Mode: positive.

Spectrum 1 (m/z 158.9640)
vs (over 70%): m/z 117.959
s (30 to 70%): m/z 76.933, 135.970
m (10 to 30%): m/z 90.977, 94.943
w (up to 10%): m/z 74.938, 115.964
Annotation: Likely inorganic or metal-containing ion. Retention time: 710 s.

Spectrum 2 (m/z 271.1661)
vs (over 70%): m/z 271.166 [precursor]
s (30 to 70%): m/z 124.087 [C6H10N3+ (C8H9N3 lost)], 148.087 [C8H10N3+ (C6H9N3 lost)], 230.140 [C12H16N5+ (C2H3N lost)]
m (10 to 30%): m/z 189.113 [C10H13N4+ (C4H6N2 lost)], 213.113 [C12H13N4+ (C2H6N2 lost)], 254.140 [C14H16N5+ (NH3 lost)]
w (up to 10%): m/z 58.902, 107.060 [C6H7N2+ (C8H12N4 lost)], 151.964, 172.087 [C10H10N3+ (C4H9N3 lost)], 240.232
Annotation: Best ion formula, uncertain: C14H19N6+. Retention time: 710 s.

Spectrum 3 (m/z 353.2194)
vs (over 70%): m/z 230.140 [C12H16N5+ (C6H9N3 lost)]
m (10 to 30%): m/z 124.087 [C6H10N3+], 148.087 [C8H10N3+]
w (up to 10%): m/z 83.060 [C4H7N2+], 231.144
Annotation: Best ion formula, uncertain: C18H25N8+. This ion alone may not settle the call. Retention time: 710 s.

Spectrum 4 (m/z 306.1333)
vs (over 70%): m/z 167.993 [C7H6NS2+ (C10H18 lost)]
s (30 to 70%): m/z 90.977, 306.133 [precursor]
m (10 to 30%): m/z 83.085 [C6H11+]
w (up to 10%): m/z 55.055 [C4H7+], 69.070 [C5H9+], 95.019, 97.101 [C7H13+], 108.060, 189.221
Annotation: Best ion formula, uncertain: C17H24NS2+. Retention time: 710 s.

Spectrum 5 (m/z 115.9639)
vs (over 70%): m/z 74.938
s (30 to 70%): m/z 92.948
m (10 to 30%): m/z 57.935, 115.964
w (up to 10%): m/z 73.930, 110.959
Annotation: Likely inorganic or metal-containing ion. Retention time: 710 s.

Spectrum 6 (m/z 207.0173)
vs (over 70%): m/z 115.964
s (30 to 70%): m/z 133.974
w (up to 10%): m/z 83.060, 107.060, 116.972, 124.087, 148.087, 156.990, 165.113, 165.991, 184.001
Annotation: Likely inorganic or metal-containing ion. A better scan would help confirm this. Retention time: 711 s.

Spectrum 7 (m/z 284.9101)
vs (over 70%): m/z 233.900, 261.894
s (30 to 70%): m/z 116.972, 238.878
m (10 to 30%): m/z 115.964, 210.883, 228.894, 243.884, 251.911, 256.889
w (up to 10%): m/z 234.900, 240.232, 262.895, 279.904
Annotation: Likely inorganic or metal-containing ion. Retention time: 711 s.

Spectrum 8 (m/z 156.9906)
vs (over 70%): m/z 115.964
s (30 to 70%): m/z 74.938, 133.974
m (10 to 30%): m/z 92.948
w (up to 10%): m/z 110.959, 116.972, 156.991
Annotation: Likely inorganic or metal-containing ion. Retention time: 712 s.

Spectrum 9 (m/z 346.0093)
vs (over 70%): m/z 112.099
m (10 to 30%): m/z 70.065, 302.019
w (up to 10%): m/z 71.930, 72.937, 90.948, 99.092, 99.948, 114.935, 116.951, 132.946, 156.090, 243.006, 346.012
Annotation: Mass differences fit CO2 to 302.019. By mass alone: 70.065 C4H8N+. Commonly read as 70.065 (proline immonium), though other structures fit. Retention time: 712 s.

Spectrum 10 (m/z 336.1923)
vs (over 70%): m/z 336.193 [precursor]
m (10 to 30%): m/z 124.086 [C6H10N3+], 213.113 [C12H13N4+ (C6H9N3 lost)]
w (up to 10%): m/z 107.060 [C6H7N2+], 148.087 [C8H10N3+ (C10H12N4 lost)], 206.890, 218.868, 232.871, 254.140 [C14H16N5+ (C4H6N2 lost)], 272.866, 278.139 [C16H16N5+ (C2H6N2 lost)], 290.876, 295.166 [C16H19N6+ (C2H3N lost)], 319.167 [C18H19N6+ (NH3 lost)]
Annotation: Likely formula C18H21N7 ([M+H]+, ion C18H22N7+). A better scan would help confirm this. Retention time: 712 s.

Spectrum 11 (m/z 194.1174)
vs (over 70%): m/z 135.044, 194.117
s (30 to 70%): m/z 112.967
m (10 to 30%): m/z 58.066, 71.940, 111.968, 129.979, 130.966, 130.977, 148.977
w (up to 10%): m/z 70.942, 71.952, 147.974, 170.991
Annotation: [M]+ of C11H16NO2; best candidate, uncertain: (4-carboxyphenyl)methyl-trimethylazanium, C[N+](C)(C)Cc1ccc(C(=O)O)cc1. Retention time: 712 s.

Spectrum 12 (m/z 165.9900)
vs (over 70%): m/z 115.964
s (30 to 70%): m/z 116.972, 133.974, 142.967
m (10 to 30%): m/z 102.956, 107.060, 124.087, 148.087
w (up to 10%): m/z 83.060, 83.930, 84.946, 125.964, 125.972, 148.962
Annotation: Likely inorganic or metal-containing ion. Retention time: 712 s.

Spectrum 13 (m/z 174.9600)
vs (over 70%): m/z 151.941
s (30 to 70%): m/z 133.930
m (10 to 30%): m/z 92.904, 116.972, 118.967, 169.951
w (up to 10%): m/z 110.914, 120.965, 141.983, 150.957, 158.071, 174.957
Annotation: Likely inorganic or metal-containing ion. Retention time: 713 s.

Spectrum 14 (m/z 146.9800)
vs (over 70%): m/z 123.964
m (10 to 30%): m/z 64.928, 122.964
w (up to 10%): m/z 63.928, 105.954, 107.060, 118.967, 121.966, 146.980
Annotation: Likely inorganic or metal-containing ion. Retention time: 713 s.

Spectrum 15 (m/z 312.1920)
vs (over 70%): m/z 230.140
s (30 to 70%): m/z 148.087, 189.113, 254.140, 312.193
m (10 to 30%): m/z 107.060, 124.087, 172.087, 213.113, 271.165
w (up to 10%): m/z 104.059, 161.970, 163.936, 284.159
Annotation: By mass alone: 148.087 C8H10N3+, 124.087 C6H10N3+, 107.060 C6H7N2+. Retention time: 713 s.

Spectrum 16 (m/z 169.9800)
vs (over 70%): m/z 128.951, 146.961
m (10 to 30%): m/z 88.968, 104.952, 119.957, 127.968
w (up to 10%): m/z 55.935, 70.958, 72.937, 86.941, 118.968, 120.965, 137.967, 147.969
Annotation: Likely inorganic or metal-containing ion. Retention time: 713 s.

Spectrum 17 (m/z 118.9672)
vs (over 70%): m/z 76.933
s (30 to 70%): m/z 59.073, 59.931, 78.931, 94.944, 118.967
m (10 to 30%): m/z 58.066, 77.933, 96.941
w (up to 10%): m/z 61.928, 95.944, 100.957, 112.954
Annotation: Likely inorganic or metal-containing ion. Retention time: 714 s.

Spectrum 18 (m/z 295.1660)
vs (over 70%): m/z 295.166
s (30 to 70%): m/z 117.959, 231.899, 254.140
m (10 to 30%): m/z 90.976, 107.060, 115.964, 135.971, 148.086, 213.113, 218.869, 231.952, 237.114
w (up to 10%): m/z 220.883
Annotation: Best ion formula, uncertain: C16H19N6+. A better scan would help confirm this. Retention time: 714 s.

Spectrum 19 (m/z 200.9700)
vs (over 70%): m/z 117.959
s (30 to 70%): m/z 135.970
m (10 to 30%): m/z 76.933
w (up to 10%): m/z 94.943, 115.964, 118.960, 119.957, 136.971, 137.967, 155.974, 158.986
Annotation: Likely inorganic or metal-containing ion. Retention time: 714 s.

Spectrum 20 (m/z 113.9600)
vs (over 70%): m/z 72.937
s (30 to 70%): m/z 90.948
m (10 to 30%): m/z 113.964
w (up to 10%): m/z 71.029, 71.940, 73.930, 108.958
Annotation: Likely inorganic or metal-containing ion. Retention time: 715 s.

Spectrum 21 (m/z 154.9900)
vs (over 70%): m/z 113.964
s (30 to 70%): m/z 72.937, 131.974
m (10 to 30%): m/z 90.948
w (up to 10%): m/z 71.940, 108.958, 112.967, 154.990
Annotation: Likely inorganic or metal-containing ion. Retention time: 715 s.

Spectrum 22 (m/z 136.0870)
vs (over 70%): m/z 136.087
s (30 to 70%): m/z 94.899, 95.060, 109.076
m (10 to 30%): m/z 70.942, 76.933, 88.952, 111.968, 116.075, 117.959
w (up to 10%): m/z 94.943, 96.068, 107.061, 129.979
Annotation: Best ion formula, uncertain: C7H10N3+. Retention time: 715 s.

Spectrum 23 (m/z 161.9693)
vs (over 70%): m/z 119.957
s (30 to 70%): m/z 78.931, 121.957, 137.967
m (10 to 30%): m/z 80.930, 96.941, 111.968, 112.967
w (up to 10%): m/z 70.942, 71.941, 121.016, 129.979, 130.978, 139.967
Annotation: Likely inorganic or metal-containing ion. Retention time: 716 s.

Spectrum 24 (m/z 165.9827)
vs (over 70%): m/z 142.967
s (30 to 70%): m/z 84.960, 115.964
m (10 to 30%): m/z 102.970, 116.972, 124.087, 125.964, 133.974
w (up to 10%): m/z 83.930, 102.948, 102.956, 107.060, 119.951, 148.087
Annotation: Likely inorganic or metal-containing ion. Retention time: 716 s.

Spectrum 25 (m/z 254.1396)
vs (over 70%): m/z 254.140 [precursor]
m (10 to 30%): m/z 172.087 [C10H10N3+ (C4H6N2 lost)], 213.113 [C12H13N4+ (C2H3N lost)], 220.884
w (up to 10%): m/z 51.937, 107.061 [C6H7N2+ (C8H9N3 lost)]
Annotation: Best ion formula, uncertain: C14H16N5+. A better scan would help confirm this. Retention time: 716 s.

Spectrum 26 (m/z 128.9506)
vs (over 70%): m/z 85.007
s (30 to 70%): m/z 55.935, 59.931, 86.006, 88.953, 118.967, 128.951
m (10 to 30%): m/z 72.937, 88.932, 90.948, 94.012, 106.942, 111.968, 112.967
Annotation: Likely inorganic or metal-containing ion. Retention time: 717 s.

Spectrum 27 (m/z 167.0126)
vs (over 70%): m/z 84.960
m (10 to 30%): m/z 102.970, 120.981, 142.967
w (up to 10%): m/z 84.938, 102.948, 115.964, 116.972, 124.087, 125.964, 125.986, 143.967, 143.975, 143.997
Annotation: Likely inorganic or metal-containing ion. Retention time: 717 s.

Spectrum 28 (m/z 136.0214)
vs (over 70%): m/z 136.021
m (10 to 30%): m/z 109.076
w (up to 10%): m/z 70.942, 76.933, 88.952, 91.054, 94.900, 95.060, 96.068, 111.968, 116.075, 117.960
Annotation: Likely inorganic or metal-containing ion. A better scan would help confirm this. Retention time: 718 s.

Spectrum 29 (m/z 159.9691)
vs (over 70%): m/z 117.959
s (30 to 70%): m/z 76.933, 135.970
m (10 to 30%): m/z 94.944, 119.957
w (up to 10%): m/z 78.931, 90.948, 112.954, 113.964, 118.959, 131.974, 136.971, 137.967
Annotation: Likely inorganic or metal-containing ion. Retention time: 719 s.

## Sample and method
Organism: Homo sapiens
Mass spectrometer: Q Exactive
Sampling clock time: 5:20
Material: blood plasma
Method: C18 positive mode Q Exactive
Time: Visit1
Clinical group: sleep deprivation
Extract: methanol-water (4:1)
Data set: ONR Primary - Human-Plasma
Tags: GNPS, metabolomics, sleep, humans
